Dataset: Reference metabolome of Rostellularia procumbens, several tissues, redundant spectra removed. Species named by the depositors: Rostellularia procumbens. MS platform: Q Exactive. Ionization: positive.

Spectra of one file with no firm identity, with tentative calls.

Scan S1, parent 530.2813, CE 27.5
Mz=67.0550 h=234 assignment=C5H7+
Mz=79.0549 h=265 assignment=C6H7+
Mz=81.0705 h=230 assignment=C6H9+
Mz=91.0548 h=175 assignment=C7H7+
Mz=93.0704 h=324 assignment=C7H9+
Mz=107.0859 h=191 assignment=C8H11+
Mz=111.0444 h=190 assignment=C6H7O2+
Mz=121.1014 h=257 assignment=C9H13+
Mz=209.1172 h=690 assignment=C12H17O3+
Mz=227.1274 h=162 assignment=C12H19O4+
Mz=241.1434 h=164 assignment=C13H21O4+
Mz=283.1539 h=999 assignment=C15H23O5+
Mz=301.1646 h=560
Mz=333.2058 h=524 assignment=C20H29O4+ (C2H15NO9 lost)
ID: C22H44NO13+; most likely C22H40O13 as [M+NH4]+. No structure assigned. (p = 0.90)

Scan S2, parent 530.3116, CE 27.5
Mz=81.0705 h=143 assignment=C6H9+
Mz=83.0496 h=188 assignment=C5H7O+
Mz=93.0704 h=112 assignment=C7H9+
Mz=95.0861 h=126 assignment=C7H11+
Mz=119.0857 h=135 assignment=C9H11+
Mz=133.1013 h=100 assignment=C10H13+
Mz=143.0857 h=102 assignment=C11H11+
Mz=155.0855 h=125 assignment=C12H11+
Mz=169.1012 h=104 assignment=C13H13+
Mz=415.2629 h=144 assignment=C29H35O2+ (CH9NO5 lost)
Mz=433.2735 h=146 assignment=C29H37O3+ (CH7NO4 lost)
Mz=441.2421 h=447 assignment=C30H33O3+ (H11NO4 lost)
Mz=459.2529 h=999 assignment=C30H35O4+ (H9NO3 lost)
Mz=477.2638 h=380 assignment=C30H37O5+ (2 H2O + NH3 lost)
ID: Tentative composition C30H44NO7+. (p = 0.85)

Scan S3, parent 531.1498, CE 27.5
Mz=115.0545 h=281 assignment=C9H7+
Mz=117.0702 h=524 assignment=C9H9+
Mz=125.0235 h=185 assignment=C6H5O3+
Mz=129.0700 h=999 assignment=C10H9+
Mz=143.0492 h=272 assignment=C10H7O+
Mz=145.0648 h=232 assignment=C10H9O+
Mz=157.0648 h=373 assignment=C11H9O+
Mz=171.0438 h=332 assignment=C11H7O2+
Mz=173.0597 h=257 assignment=C11H9O2+
Mz=199.0387 h=244 assignment=C12H7O3+
Mz=201.0546 h=861 assignment=C12H9O3+
Mz=229.0495 h=275 assignment=C13H9O4+
Mz=231.0650 h=466 assignment=C13H11O4+
Mz=247.0600 h=666 assignment=C13H11O5+
ID: Tentatively Juspurpurin, O=C1OCC(COC2OC(CO)C(O)C(O)C2O)=C1C(c1ccc2c(c1)OCO2)c1ccc2c(c1)OCO2 or a related isomer (C26H26O12, [M+H]+). (p = 0.65).
Structure candidates for C26H26O12 [M+H]+, most likely first: Juspurpurin, O=C1OCC(COC2OC(CO)C(O)C(O)C2O)=C1C(c1ccc2c(c1)OCO2)c1ccc2c(c1)OCO2, p=0.65 | not listed, p=0.35

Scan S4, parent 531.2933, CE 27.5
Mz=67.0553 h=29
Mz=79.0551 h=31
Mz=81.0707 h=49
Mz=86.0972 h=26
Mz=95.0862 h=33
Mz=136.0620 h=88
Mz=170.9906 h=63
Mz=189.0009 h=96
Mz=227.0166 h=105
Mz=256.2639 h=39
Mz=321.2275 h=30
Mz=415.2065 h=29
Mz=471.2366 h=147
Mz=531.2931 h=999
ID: Small ions: 136.0620 C5H6N5+. Often a marker: 136.0620 (protonated adenine); isomers are possible.

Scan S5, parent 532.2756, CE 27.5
Mz=81.0706 h=675 assignment=C6H9+
Mz=93.0705 h=194 assignment=C7H9+
Mz=95.0861 h=299 assignment=C7H11+
Mz=105.0186 h=166 assignment=C3H5O4+
Mz=105.0704 h=440 assignment=C8H9+
Mz=107.0860 h=262 assignment=C8H11+
Mz=119.0859 h=639 assignment=C9H11+
Mz=121.1013 h=140 assignment=C9H13+
Mz=123.1171 h=267 assignment=C9H15+
Mz=133.1013 h=301 assignment=C10H13+
Mz=161.1326 h=594 assignment=C12H17+
Mz=189.1639 h=999 assignment=C14H21+
Mz=217.1591 h=143 assignment=C15H21O+
Mz=249.1853 h=260 assignment=C16H25O2+
ID: C25H42NO11+; most likely C25H38O11 as [M+NH4]+. No structure assigned. (p = 0.82)

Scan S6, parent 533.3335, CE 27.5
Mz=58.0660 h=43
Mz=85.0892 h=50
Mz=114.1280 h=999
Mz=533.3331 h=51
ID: Small ions: 114.1280 C7H16N+. Formula candidates: C28H45N4O6+, score 0.13.

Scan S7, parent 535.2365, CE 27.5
Mz=114.1281 h=75
Mz=115.1314 h=29
Mz=137.0599 h=20 assignment=C8H9O2+
Mz=151.0390 h=16 assignment=C8H7O3+
Mz=185.0419 h=16 assignment=C6H10NaO5+
Mz=331.1013 h=18 assignment=C12H20NaO9+
Mz=341.1561 h=17
Mz=431.1894 h=11 assignment=C18H32NaO10+ (C4H8O3 lost)
Mz=445.2034 h=21
Mz=457.2047 h=26 assignment=C20H34NaO10+ (C2H6O3 lost)
Mz=461.2013 h=31
Mz=475.2161 h=64 assignment=C20H36NaO11+ (C2H4O2 lost)
Mz=503.2101 h=239 assignment=C21H36NaO12+ (CH4O lost)
Mz=535.2363 h=999 assignment=C22H40NaO13+ (precursor)
ID: Tentative composition C22H40NaO13+. (p = 0.61)

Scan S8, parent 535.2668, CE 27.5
Mz=55.0551 h=7 assignment=C4H7+
Mz=67.0548 h=7 assignment=C5H7+
Mz=73.0475 h=8
Mz=81.0337 h=7 assignment=C5H5O+
Mz=95.0861 h=11 assignment=C7H11+
Mz=119.0856 h=8 assignment=C9H11+
Mz=137.0590 h=8 assignment=C8H9O2+
Mz=299.0622 h=23
Mz=383.1824 h=42 assignment=C21H28NaO5+ (C9H12O2 lost)
Mz=455.2515 h=8
Mz=473.2659 h=15 assignment=C29H38NaO4+ (CH2O3 lost)
Mz=499.2436 h=12
Mz=517.2583 h=55 assignment=C30H38NaO6+ (H2O lost)
Mz=535.2664 h=999 assignment=C30H40NaO7+ (precursor)
ID: Tentative composition C30H40NaO7+. (p = 0.89)

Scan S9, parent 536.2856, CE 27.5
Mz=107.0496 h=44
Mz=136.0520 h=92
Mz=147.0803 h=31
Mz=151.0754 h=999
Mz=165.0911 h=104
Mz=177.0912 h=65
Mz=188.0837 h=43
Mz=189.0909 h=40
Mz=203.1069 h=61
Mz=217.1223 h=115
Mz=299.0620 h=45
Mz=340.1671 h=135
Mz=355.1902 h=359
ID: Formula candidates: C28H42NO9+, score 0.87. Assuming C28H42NO9+: main product ions: 355.1902 C22H27O4+, 217.1223 C14H17O2+, 203.1069 C13H15O2+, 189.0909 C12H13O2+, 177.0912 C11H13O2+, 165.0911 C10H13O2+, 151.0754 C9H11O2+, 107.0496 C7H7O+.

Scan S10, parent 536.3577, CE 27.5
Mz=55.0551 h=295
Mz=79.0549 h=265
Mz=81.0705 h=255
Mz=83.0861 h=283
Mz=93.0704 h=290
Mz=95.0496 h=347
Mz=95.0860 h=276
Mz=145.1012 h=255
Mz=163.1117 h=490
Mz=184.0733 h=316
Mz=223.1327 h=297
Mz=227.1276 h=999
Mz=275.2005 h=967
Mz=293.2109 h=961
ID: Formula candidates: C30H50NO7+, score 0.64. Assuming C30H50NO7+: fragment formulas: 293.2109 C18H29O3+, 275.2005 C18H27O2+, 227.1276 C12H19O4+, 223.1327 C13H19O3+, 163.1117 C11H15O+, 145.1012 C11H13+, 95.0860 C7H11+, 95.0496 C6H7O+, 93.0704 C7H9+, 83.0861 C6H11+, 81.0705 C6H9+, 79.0549 C6H7+, 55.0551 C4H7+.

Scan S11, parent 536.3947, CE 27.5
Mz=67.0550 h=170 assignment=C5H7+
Mz=79.0551 h=232 assignment=C6H7+
Mz=81.0708 h=157 assignment=C6H9+
Mz=85.1017 h=288 assignment=C6H13+
Mz=91.0541 h=177 assignment=C7H7+
Mz=93.0704 h=229 assignment=C7H9+
Mz=95.0860 h=128 assignment=C7H11+
Mz=105.0704 h=170 assignment=C8H9+
Mz=113.0963 h=356 assignment=C7H13O+
Mz=165.1275 h=338 assignment=C11H17O+
Mz=207.1386 h=149 assignment=C13H19O2+
Mz=277.2162 h=795 assignment=C18H29O2+
Mz=295.2267 h=999 assignment=C18H31O3+
Mz=299.0621 h=281
ID: Tentative composition C31H54NO6+. (p = 0.85)

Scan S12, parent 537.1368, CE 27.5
Mz=93.0704 h=10 assignment=C7H9+
Mz=100.1128 h=14
Mz=110.0969 h=9
Mz=120.0811 h=11
Mz=137.0598 h=8
Mz=138.0916 h=12
Mz=166.0862 h=23
Mz=167.0562 h=9 assignment=C5H11O6+
Mz=172.0396 h=10
Mz=299.0620 h=11 assignment=C9H15O11+
Mz=300.0622 h=14
Mz=375.0836 h=206 assignment=C20H16NaO6+ (C6H10O5 lost)
Mz=506.1915 h=18
Mz=537.1364 h=999 assignment=C26H26NaO11+ (precursor)
ID: Tentative composition C26H26NaO11+. (p = 0.59)

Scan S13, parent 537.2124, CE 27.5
Mz=91.0544 h=55 assignment=C7H7+
Mz=105.0704 h=51 assignment=C8H9+
Mz=122.0363 h=65
Mz=137.0598 h=999 assignment=C8H9O2+
Mz=161.0598 h=131 assignment=C10H9O2+
Mz=175.0755 h=268 assignment=C11H11O2+
Mz=187.0756 h=58 assignment=C12H11O2+
Mz=194.0726 h=73
Mz=265.0861 h=164 assignment=C17H13O3+
Mz=285.1122 h=94 assignment=C17H17O4+
Mz=297.1122 h=276 assignment=C18H17O4+
Mz=309.1125 h=57 assignment=C19H17O4+
Mz=459.1796 h=69 assignment=C28H27O6+ (C2H6O3 lost)
Mz=471.1806 h=50 assignment=C29H27O6+ (CH6O3 lost)
ID: C30H33O9+; most likely C30H32O9 as [M+H]+. No structure assigned. (p = 0.73).
Structure candidates, most likely first: COc1cc(C2Oc3c(OC)cc(C4Oc5c(OC)cc(C=CCO)cc5C4CO)cc3C2CO)ccc1O as [M+H]+, p=0.14 | COc1cc(C(O)C(CO)Oc2ccc(C3Oc4c(OC)cc(C=CCO)cc4C3CO)cc2OC)ccc1O as [M+H-H2O]+, p=0.08 | not listed, p=0.78

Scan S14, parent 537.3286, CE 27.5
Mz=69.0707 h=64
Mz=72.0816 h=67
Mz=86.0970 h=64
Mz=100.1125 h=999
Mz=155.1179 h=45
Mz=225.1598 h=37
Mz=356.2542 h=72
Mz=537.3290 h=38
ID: Small ions: 100.1125 C6H14N+. Formula candidates: C27H45N4O7+, score 0.19.

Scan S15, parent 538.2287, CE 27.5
Mz=85.0291 h=124 assignment=C4H5O2+
Mz=103.0548 h=70 assignment=C8H7+
Mz=104.0533 h=104
Mz=131.0491 h=135 assignment=C9H7O+
Mz=137.0598 h=999 assignment=C8H9O2+
Mz=147.0801 h=64 assignment=C10H11O+
Mz=161.0598 h=93 assignment=C10H9O2+
Mz=163.0755 h=237 assignment=C10H11O2+
Mz=175.0754 h=828 assignment=C11H11O2+
Mz=187.0751 h=86 assignment=C12H11O2+
Mz=251.1064 h=82 assignment=C17H15O2+
Mz=279.1012 h=81 assignment=C18H15O3+
Mz=311.1278 h=234 assignment=C19H19O4+
Mz=323.1278 h=151
ID: Tentatively COc1cc(C2Oc3c(OC)cc(C=CCO)cc3C2COC2OC(CO)C(O)C(O)C2O)ccc1O or a related isomer (C26H32O11, [M+NH4]+). Class: 2-arylbenzofuran flavonoids. (p = 0.51).
Structure candidates for C26H32O11 [M+NH4]+, most likely first: Dehydrodiconiferyl alcohol 4-O-beta-D-glucopyranoside, COc1cc(C2Oc3c(OC)cc(C=CCO)cc3C2CO)ccc1OC1OC(CO)C(O)C(O)C1O, p=0.30 | COc1cc(C2Oc3c(OC)cc(C=CCO)cc3C2COC2OC(CO)C(O)C(O)C2O)ccc1O, p=0.05 | COc1cc(C2Oc3c(OC)cc(C=CCOC4OC(CO)C(O)C(O)C4O)cc3C2CO)ccc1O, p=0.05 | not listed, p=0.60

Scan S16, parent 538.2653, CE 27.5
Mz=136.0520 h=113 assignment=C8H8O2+•
Mz=151.0755 h=671 assignment=C9H11O2+
Mz=154.0626 h=153 assignment=C8H10O3+•
Mz=165.0912 h=151 assignment=C10H13O2+
Mz=167.0705 h=70 assignment=C9H11O3+
Mz=169.0862 h=86 assignment=C9H13O3+
Mz=177.0912 h=181 assignment=C11H13O2+
Mz=182.0576 h=120 assignment=C9H10O4+•
Mz=193.0862 h=152 assignment=C11H13O3+
Mz=197.0810 h=999 assignment=C10H13O4+
Mz=217.1224 h=234 assignment=C14H17O2+
Mz=263.1282 h=96 assignment=C15H19O4+
Mz=369.1700 h=332
Mz=401.1959 h=83 assignment=C23H29O6+ (C4H11NO4 lost)
ID: Tentative composition C27H40NO10+. (p = 0.57)

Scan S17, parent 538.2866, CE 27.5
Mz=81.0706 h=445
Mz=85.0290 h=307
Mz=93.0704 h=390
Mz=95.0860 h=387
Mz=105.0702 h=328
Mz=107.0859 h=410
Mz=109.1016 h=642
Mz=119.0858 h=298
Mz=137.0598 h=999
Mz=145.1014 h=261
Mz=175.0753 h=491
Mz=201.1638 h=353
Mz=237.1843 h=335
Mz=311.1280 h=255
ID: Small ions: 145.1014 C11H13+, 119.0858 C9H11+, 109.1016 C8H13+, 107.0859 C8H11+, 105.0702 C8H9+, 95.0860 C7H11+, 93.0704 C7H9+. Formula candidates: C24H44NO12+, score 0.39.

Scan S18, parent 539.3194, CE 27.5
Mz=79.0549 h=6 assignment=C6H7+
Mz=95.0860 h=5 assignment=C7H11+
Mz=185.0425 h=5 assignment=C6H10NaO5+
Mz=203.0526 h=8 assignment=C6H12NaO6+
Mz=247.1298 h=10 assignment=C13H20NaO3+
Mz=315.1926 h=5 assignment=C18H28NaO3+
Mz=539.3192 h=999 assignment=C27H48NaO9+ (precursor)
ID: Tentative composition C27H48NaO9+. (p = 0.51)

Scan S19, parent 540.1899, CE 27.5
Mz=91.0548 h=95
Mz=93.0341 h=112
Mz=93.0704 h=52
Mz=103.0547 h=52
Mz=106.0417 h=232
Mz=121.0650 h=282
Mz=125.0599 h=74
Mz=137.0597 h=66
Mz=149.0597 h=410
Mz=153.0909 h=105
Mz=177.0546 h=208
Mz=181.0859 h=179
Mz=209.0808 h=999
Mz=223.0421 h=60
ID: Small ions: 125.0599 C7H9O2+, 121.0650 C8H9O+, 103.0547 C8H7+, 93.0704 C7H9+, 93.0341 C6H5O+, 91.0548 C7H7+. Formula candidates: C25H34NO10S+, score 0.38; C19H35NNaO15+, score 0.17.

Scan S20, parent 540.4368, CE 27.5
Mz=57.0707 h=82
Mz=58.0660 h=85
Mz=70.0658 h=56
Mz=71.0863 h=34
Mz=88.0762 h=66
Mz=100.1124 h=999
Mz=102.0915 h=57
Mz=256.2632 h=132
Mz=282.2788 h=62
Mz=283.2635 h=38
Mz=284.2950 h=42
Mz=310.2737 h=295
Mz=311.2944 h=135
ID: Small ions: 102.0915 C5H12NO+, 100.1124 C6H14N+, 88.0762 C4H10NO+. Formula candidates: C30H58N3O5+, score 0.28.

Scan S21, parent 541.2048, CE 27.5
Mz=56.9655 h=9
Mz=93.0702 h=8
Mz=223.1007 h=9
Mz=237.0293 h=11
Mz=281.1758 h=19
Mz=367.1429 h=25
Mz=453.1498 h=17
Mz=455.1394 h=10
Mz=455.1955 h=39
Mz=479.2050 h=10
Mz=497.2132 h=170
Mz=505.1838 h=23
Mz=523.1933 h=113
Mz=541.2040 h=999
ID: Tentative composition C27H34NaO10+.

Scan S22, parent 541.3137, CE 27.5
Mz=325.1408 h=62 assignment=C18H22NaO4+
Mz=479.3119 h=51
Mz=523.3027 h=999 assignment=C30H44NaO6+ (H2O lost)
Mz=524.3066 h=46
Mz=541.3134 h=721 assignment=C30H46NaO7+ (precursor)
ID: C30H46NaO7+; most likely C30H46O7 as [M+Na]+. No structure assigned. (p = 0.87).
Structure candidates for C30H46O7 [M+Na]+, most likely first: Cucurbitacin F, CC(C)(O)C=CC(=O)C(C)(O)C1C(O)CC2(C)C3CC=C4C(CC(O)C(O)C4(C)C)C3(C)C(=O)CC12C, p=0.35 | Cucurbitacin R, CC(C)(O)CCC(=O)C(C)(O)C1C(O)CC2(C)C3CC=C4C(CC(O)C(=O)C4(C)C)C3(C)C(=O)CC12C, p=0.09 | Tetrahydroisocucurbitacin I, CC(C)(O)CCC(=O)C(C)(O)C1C(O)CC2(C)C3CC=C4C(CC(=O)C(O)C4(C)C)C3(C)C(=O)CC12C, p=0.04 | not listed, p=0.52

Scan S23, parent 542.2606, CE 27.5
Mz=85.0290 h=62 assignment=C4H5O2+
Mz=103.0546 h=61 assignment=C8H7+
Mz=131.0493 h=76 assignment=C9H7O+
Mz=133.0650 h=176 assignment=C9H9O+
Mz=135.0805 h=59 assignment=C9H11O+
Mz=137.0598 h=999 assignment=C8H9O2+
Mz=151.0757 h=58 assignment=C9H11O2+
Mz=163.0755 h=289 assignment=C10H11O2+
Mz=203.1074 h=59 assignment=C13H15O2+
Mz=209.0808 h=82 assignment=C11H13O4+
Mz=211.0978 h=83
Mz=219.1009 h=63 assignment=C13H15O3+
Mz=295.1327 h=179 assignment=C19H19O3+
Mz=327.1590 h=280
ID: Tentatively Secoisolariciresinol monoglucoside, COc1cc(CC(CO)C(COC2OC(CO)C(O)C(O)C2O)Cc2ccc(O)c(OC)c2)ccc1O or a related isomer (C26H36O11, [M+NH4]+). Class: Lignan glycosides. (p = 0.51).
Structure candidates for C26H36O11 [M+NH4]+, most likely first: Secoisolariciresinol monoglucoside, COc1cc(CC(CO)C(COC2OC(CO)C(O)C(O)C2O)Cc2ccc(O)c(OC)c2)ccc1O, p=0.22 | COc1cc(CC(CO)C(CO)Cc2ccc(OC3OC(CO)C(O)C(O)C3O)c(OC)c2)ccc1O, p=0.03 | not listed, p=0.75

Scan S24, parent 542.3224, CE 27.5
Mz=60.0817 h=55 assignment=C3H10N+
Mz=67.0551 h=44 assignment=C5H7+
Mz=71.0738 h=39
Mz=81.0706 h=47 assignment=C6H9+
Mz=86.0971 h=210 assignment=C5H12N+
Mz=95.0861 h=33
Mz=104.1075 h=999 assignment=C5H14NO+
Mz=146.9818 h=109 assignment=C2H5NaO4P+
Mz=483.2484 h=412 assignment=C23H41NaO7P+ (C3H9N lost)
Mz=542.3219 h=209 assignment=C26H50NNaO7P+ (precursor)
ID: C26H50NNaO7P+; most likely C26H50NO7P as [M+Na]+. No structure assigned. Class: Glycerophospholipids. (p = 0.97)

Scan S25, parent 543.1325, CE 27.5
Mz=51.9448 h=6
Mz=80.0825 h=5
Mz=145.0275 h=7
Mz=177.0552 h=10 assignment=C10H9O3+
Mz=381.0792 h=138 assignment=C15H18NaO10+ (C6H10O5 lost)
Mz=381.1259 h=10
Mz=543.1321 h=999 assignment=C21H28NaO15+ (precursor)
ID: Tentative composition C21H28NaO15+. (p = 0.83)

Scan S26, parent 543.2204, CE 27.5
Mz=93.0705 h=7 assignment=C7H9+
Mz=107.0495 h=8 assignment=C7H7O+
Mz=124.0525 h=6
Mz=139.0756 h=22 assignment=C8H11O2+
Mz=148.0517 h=6
Mz=151.0753 h=97 assignment=C9H11O2+
Mz=167.0709 h=7 assignment=C9H11O3+
Mz=181.0861 h=23 assignment=C10H13O3+
Mz=189.0529 h=7 assignment=C9H10NaO3+
Mz=189.0912 h=8 assignment=C12H13O2+
Mz=441.1889 h=13 assignment=C23H30NaO7+ (C4H6O3 lost)
Mz=483.1987 h=39 assignment=C25H32NaO8+ (C2H4O2 lost)
Mz=528.1934 h=7
Mz=543.2200 h=999 assignment=C27H36NaO10+ (precursor)
ID: Tentative composition C27H36NaO10+. (p = 0.83).
Structure candidates for C27H36O10 [M+Na]+, most likely first: COc1ccc(CC(O)(COC(C)=O)C(COC(C)=O)Cc2cc(OC)c(OC)c(OC)c2)cc1OC (in silico), p=0.04 | COc1ccc(CC(COC(C)=O)C(COC(C)=O)Cc2cc(OC)c(OC)c(OC)c2O)cc1OC (in silico), p=0.04 | COc1ccc(CC(COC(C)=O)C(COC(=O)CO)Cc2cc(OC)c(OC)c(OC)c2)cc1OC (in silico), p=0.04 | not listed, p=0.88

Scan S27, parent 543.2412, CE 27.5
Mz=165.0546 h=41 assignment=C9H9O3+
Mz=243.0482 h=30 assignment=C8H12NaO7+
Mz=277.1780 h=35 assignment=C15H26NaO3+
Mz=287.0375 h=29 assignment=C9H12NaO9+
Mz=295.1875 h=32 assignment=C15H28NaO4+
Mz=411.1998 h=35 assignment=C19H32NaO8+ (C5H8O4 lost)
Mz=439.2302 h=42 assignment=C21H36NaO8+ (C3H4O4 lost)
Mz=455.1888 h=83 assignment=C20H32NaO10+ (C4H8O2 lost)
Mz=457.2395 h=48
Mz=481.2397 h=117
Mz=499.2521 h=116 assignment=C23H40NaO10+ (CO2 lost)
Mz=507.2204 h=116
Mz=525.2307 h=399 assignment=C24H38NaO11+ (H2O lost)
Mz=543.2411 h=999 assignment=C24H40NaO12+ (precursor)
ID: C24H40NaO12+; most likely C24H40O12 as [M+Na]+. No structure assigned. (p = 0.86)

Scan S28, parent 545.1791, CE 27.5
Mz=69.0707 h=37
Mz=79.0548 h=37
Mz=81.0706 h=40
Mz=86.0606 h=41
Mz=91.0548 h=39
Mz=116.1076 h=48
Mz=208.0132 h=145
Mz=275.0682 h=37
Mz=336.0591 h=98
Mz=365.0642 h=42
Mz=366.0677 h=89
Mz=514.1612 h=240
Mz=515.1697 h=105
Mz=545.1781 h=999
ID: Precursor loses CH2O to 515.1697. Small ions: 116.1076 C6H14NO+, 86.0606 C4H8NO+, 79.0548 C6H7+.

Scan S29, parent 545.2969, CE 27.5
Mz=70.0659 h=999 assignment=C4H8N+
Mz=86.0971 h=191 assignment=C5H12N+
Mz=95.0497 h=49 assignment=C6H7O+
Mz=113.0599 h=59 assignment=C6H9O2+
Mz=128.1070 h=55 assignment=C7H14NO+
Mz=267.1698 h=126 assignment=C14H23N2O3+
Mz=279.1338 h=163 assignment=C14H19N2O4+
Mz=291.1955 h=95 assignment=C18H27O3+
Mz=345.1799 h=83
Mz=362.2065 h=67
Mz=365.2325 h=68 assignment=C21H33O5+ (C7H8N4O2 lost)
Mz=381.0974 h=55
Mz=382.1003 h=168
Mz=545.3011 h=191 assignment=C28H41N4O7+ (precursor)
ID: Tentative composition C28H41N4O7+. (p = 0.59)
